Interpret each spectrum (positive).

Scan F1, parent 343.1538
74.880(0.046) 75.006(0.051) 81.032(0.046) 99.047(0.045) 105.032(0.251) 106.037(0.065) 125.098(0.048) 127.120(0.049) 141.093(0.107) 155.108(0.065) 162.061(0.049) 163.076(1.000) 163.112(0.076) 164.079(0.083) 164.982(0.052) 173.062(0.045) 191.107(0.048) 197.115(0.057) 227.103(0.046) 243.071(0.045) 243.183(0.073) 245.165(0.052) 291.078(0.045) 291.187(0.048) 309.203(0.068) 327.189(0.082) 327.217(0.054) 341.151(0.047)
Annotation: Likely Di(propylene glycol) dibenzoate, CC(COCC(C)OC(=O)c1ccccc1)OC(=O)c1ccccc1 or a close isomer (C20H22O5, [M+H]+). RT 4.0 min.
Assigned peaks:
191.107 C12H15O2+ (loss of C8H8O3)
163.112 C11H15O+ (loss of C9H8O4)
163.076 C10H11O2+ (loss of C10H12O3)
155.108 C9H15O2+ (loss of C11H8O3)
105.032 C7H5O+
Structure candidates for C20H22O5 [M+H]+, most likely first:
Di(propylene glycol) dibenzoate, CC(COCC(C)OC(=O)c1ccccc1)OC(=O)c1ccccc1: 0.43
2-(2-benzoyloxypropoxy)propyl benzoate, CC(COC(=O)c1ccccc1)OCC(C)OC(=O)c1ccccc1: 0.06
3-(3-benzoyloxypropoxy)propyl benzoate, O=C(OCCCOCCCOC(=O)c1ccccc1)c1ccccc1: 0.05
none of these: 0.46

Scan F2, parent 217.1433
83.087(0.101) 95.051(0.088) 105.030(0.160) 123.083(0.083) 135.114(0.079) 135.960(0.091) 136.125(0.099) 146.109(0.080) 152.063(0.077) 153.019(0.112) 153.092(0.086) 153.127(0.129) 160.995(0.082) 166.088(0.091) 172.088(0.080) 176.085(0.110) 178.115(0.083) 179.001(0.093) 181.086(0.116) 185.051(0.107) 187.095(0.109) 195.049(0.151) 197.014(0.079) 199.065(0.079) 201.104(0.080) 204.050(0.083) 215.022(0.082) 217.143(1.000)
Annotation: Tentative composition C11H21O4+. A better scan would help confirm this. RT 4.1 min.

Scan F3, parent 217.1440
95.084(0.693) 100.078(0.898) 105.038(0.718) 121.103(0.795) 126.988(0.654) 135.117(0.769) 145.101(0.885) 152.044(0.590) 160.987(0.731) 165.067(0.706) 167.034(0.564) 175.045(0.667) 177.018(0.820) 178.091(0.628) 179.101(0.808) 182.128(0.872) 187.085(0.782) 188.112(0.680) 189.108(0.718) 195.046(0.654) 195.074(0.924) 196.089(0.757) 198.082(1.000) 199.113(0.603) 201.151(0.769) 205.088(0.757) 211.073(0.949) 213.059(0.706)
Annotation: Tentative composition C11H21O4+. Some main peaks are unassigned, so the spectrum may be mixed. RT 4.1 min.

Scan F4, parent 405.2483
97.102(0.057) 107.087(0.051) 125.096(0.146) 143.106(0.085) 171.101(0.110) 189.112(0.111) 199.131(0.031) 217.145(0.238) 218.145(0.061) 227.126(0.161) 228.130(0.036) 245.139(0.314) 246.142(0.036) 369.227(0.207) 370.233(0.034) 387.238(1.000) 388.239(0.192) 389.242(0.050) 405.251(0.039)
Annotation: Tentative composition C20H37O8+. RT 4.3 min.
Assigned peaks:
405.251 precursor
387.238 C20H35O7+ (loss of H2O)
369.227 C20H33O6+ (loss of 2 H2O)
245.139 C12H21O5+ (loss of C8H16O3)
227.126 C12H19O4+ (loss of C8H18O4)
217.145 C11H21O4+ (loss of C9H16O4)
189.112 C9H17O4+
171.101 C9H15O3+
143.106 C8H15O2+
125.096 C8H13O+
107.087 C8H11+
97.102 C7H13+

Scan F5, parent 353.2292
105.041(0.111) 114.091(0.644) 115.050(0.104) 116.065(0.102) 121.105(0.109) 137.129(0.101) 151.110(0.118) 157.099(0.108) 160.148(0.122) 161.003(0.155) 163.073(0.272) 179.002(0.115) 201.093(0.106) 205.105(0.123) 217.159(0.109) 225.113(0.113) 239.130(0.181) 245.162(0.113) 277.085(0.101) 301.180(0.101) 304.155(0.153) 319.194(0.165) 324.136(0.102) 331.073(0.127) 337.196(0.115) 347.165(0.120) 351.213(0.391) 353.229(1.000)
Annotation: Tentative composition C18H34NaO5+. Another ion of the same compound would help confirm this. Some main peaks are unassigned, so the spectrum may be mixed. RT 4.3 min.

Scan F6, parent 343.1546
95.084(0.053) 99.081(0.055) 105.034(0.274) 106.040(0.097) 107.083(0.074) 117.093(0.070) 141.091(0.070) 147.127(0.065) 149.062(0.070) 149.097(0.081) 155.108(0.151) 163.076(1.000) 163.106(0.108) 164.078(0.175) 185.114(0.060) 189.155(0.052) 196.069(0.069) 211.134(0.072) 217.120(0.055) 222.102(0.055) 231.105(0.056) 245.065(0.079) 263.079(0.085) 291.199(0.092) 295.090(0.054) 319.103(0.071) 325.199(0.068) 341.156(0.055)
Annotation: Likely Di(propylene glycol) dibenzoate, CC(COCC(C)OC(=O)c1ccccc1)OC(=O)c1ccccc1 or a close isomer (C20H22O5, [M+H]+). RT 4.3 min.
Assigned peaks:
211.134 C12H19O3+ (loss of C8H4O2)
163.076 C10H11O2+ (loss of C10H12O3)
155.108 C9H15O2+ (loss of C11H8O3)
149.097 C10H13O+ (loss of C10H10O4)
141.091 C8H13O2+
105.034 C7H5O+
99.081 C6H11O+
95.084 C7H11+
Structure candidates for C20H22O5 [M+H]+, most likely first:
Di(propylene glycol) dibenzoate, CC(COCC(C)OC(=O)c1ccccc1)OC(=O)c1ccccc1: 0.43
2-(2-benzoyloxypropoxy)propyl benzoate, CC(COC(=O)c1ccccc1)OCC(C)OC(=O)c1ccccc1: 0.06
3-(3-benzoyloxypropoxy)propyl benzoate, O=C(OCCCOCCCOC(=O)c1ccccc1)c1ccccc1: 0.06
none of these: 0.45

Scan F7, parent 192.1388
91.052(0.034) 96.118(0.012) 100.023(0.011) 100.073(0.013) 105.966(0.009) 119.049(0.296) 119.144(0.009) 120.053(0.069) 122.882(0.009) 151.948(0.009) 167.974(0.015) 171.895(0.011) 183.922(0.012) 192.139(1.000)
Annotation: The ion is C12H18NO+. A better scan would help confirm this. RT 4.3 min.
Assigned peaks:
192.139 precursor
119.049 C8H7O+ (loss of C4H11N)

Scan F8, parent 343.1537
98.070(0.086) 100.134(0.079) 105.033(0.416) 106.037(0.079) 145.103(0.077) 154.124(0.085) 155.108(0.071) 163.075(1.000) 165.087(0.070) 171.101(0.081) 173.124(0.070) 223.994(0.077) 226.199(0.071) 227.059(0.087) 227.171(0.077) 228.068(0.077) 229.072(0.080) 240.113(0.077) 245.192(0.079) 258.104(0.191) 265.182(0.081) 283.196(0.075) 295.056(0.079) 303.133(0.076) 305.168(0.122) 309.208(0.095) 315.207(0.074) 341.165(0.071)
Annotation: Likely Di(propylene glycol) dibenzoate, CC(COCC(C)OC(=O)c1ccccc1)OC(=O)c1ccccc1 or a close isomer (C20H22O5, [M+H]+). Likely class: Benzene and substituted derivatives. RT 4.3 min.
Assigned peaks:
171.101 C9H15O3+ (loss of C11H8O2)
163.075 C10H11O2+ (loss of C10H12O3)
155.108 C9H15O2+ (loss of C11H8O3)
105.033 C7H5O+
Structure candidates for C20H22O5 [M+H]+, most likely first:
Di(propylene glycol) dibenzoate, CC(COCC(C)OC(=O)c1ccccc1)OC(=O)c1ccccc1: 0.48
2-(2-benzoyloxypropoxy)propyl benzoate, CC(COC(=O)c1ccccc1)OCC(C)OC(=O)c1ccccc1: 0.07
3-(3-benzoyloxypropoxy)propyl benzoate, O=C(OCCCOCCCOC(=O)c1ccccc1)c1ccccc1: 0.07
3-(2-benzoyloxypropoxy)propyl benzoate, CC(COCCCOC(=O)c1ccccc1)OC(=O)c1ccccc1: 0.03
none of these: 0.35

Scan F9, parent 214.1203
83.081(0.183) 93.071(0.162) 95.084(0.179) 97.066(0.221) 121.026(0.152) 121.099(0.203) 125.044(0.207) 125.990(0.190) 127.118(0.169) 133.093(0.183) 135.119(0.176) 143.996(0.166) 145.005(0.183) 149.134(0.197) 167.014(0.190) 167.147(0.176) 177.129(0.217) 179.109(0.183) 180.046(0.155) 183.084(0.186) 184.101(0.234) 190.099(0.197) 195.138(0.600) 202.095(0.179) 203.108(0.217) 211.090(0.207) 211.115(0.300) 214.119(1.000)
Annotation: The ion is C12H17NNaO+. Another ion of the same compound would help confirm this. Some main peaks are unassigned, so the spectrum may be mixed. RT 4.3 min.

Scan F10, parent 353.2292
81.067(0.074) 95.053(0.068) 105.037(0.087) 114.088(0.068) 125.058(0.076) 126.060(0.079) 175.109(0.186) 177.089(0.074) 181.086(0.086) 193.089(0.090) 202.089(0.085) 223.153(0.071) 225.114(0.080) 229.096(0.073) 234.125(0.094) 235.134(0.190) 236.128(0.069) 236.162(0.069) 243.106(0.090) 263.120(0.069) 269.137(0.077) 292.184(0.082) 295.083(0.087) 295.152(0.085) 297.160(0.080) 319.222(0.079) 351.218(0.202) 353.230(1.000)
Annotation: Tentative composition C18H34NaO5+. Another ion of the same compound would help confirm this. RT 4.3 min.

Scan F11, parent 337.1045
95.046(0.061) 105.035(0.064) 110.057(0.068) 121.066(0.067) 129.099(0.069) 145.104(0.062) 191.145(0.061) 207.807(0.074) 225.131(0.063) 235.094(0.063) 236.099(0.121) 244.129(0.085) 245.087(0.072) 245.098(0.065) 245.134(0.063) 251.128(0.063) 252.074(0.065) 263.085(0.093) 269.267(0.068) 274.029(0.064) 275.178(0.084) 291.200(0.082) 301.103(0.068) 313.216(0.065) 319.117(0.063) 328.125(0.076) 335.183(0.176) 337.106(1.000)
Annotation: Tentative composition C18H18NaO5+. Another ion of the same compound would help confirm this. RT 4.4 min.

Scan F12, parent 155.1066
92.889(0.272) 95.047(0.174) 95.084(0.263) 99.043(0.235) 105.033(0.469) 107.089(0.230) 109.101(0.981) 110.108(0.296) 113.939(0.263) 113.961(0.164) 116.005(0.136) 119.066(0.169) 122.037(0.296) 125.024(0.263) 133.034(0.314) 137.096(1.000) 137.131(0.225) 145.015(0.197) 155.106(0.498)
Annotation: The ion is C9H15O2+. RT 4.4 min.

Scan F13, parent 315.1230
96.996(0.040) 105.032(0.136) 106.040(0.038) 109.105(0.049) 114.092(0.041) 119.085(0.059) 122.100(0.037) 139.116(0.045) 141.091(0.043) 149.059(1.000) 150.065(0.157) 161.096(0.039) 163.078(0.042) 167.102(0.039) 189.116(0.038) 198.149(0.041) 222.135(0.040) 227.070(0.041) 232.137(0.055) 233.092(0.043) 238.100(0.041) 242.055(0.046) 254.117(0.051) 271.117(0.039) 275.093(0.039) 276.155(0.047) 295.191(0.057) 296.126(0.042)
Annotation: Tentative composition C18H19O5+. RT 4.4 min.
Assigned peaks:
227.070 C14H11O3+ (loss of C4H8O2)
149.059 C9H9O2+ (loss of C9H10O3)
141.091 C8H13O2+ (loss of C10H6O3)
119.085 C9H11+ (loss of C9H8O5)
Structure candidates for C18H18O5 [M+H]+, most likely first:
Diethylene glycol dibenzoate, O=C(OCCOCCOC(=O)c1ccccc1)c1ccccc1: 0.43
none of these: 0.57

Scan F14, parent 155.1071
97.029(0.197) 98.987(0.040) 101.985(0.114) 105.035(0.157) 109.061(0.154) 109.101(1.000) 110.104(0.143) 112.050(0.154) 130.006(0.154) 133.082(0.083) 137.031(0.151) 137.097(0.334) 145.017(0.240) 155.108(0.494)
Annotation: Likely formula C9H14O2 ([M+H]+, ion C9H15O2+). RT 4.5 min.
Assigned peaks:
155.108 precursor
137.097 C9H13O+ (loss of H2O)
109.101 C8H13+ (loss of CH2O2)
97.029 C5H5O2+ (loss of C4H10)

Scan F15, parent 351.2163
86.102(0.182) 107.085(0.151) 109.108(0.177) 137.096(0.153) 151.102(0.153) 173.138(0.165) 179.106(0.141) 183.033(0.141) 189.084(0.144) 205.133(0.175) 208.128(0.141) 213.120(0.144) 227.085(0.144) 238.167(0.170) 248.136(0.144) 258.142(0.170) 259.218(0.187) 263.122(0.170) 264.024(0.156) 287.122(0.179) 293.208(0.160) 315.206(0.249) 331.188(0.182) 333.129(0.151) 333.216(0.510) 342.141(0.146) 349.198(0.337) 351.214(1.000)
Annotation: Tentative composition C20H31O5+. A better scan would help confirm this. Some main peaks are unassigned, so the spectrum may be mixed. RT 4.5 min.

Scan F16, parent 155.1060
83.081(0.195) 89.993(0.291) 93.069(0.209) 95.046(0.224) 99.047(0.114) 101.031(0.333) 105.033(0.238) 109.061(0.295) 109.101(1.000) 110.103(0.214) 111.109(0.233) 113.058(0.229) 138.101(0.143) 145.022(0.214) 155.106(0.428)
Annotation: Tentative composition C9H15O2+. A better scan would help confirm this. Some main peaks are unassigned, so the spectrum may be mixed. RT 4.5 min.

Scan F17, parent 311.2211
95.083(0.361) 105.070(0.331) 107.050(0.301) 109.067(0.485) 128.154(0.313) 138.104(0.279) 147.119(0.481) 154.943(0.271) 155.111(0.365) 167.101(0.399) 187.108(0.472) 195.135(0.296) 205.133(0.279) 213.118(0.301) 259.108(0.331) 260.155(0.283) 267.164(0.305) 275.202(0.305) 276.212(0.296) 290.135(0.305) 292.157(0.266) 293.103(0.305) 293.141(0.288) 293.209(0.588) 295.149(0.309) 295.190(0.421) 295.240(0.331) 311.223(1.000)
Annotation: Tentative composition C18H31O4+. Some main peaks are unassigned, so the spectrum may be mixed. RT 4.5 min.

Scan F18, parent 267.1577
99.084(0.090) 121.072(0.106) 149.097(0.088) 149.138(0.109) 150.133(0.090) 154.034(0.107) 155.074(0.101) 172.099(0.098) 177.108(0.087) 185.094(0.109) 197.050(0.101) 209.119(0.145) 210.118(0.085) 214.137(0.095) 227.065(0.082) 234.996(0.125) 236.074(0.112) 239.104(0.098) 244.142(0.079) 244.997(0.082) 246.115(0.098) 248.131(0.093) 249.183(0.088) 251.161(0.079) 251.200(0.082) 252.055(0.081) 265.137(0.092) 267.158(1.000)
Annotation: Tentative composition C15H23O4+. A better scan would help confirm this. RT 4.5 min.

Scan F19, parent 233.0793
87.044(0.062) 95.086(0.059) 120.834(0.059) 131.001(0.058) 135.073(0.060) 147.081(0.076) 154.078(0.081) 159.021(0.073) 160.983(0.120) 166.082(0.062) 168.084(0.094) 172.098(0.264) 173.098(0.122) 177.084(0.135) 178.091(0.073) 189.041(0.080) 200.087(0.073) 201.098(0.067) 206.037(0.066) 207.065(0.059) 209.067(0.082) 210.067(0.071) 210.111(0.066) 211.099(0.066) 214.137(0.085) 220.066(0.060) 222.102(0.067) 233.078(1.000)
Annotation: Tentative composition C11H14NaO4+. Another ion of the same compound would help confirm this. RT 4.5 min.

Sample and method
Organism: Homo sapiens
Instrument: maXis (Bruker Daltonics maXis series)
Preparation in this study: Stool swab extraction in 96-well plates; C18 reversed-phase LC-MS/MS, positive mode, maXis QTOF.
Sample: material: human stool
Title: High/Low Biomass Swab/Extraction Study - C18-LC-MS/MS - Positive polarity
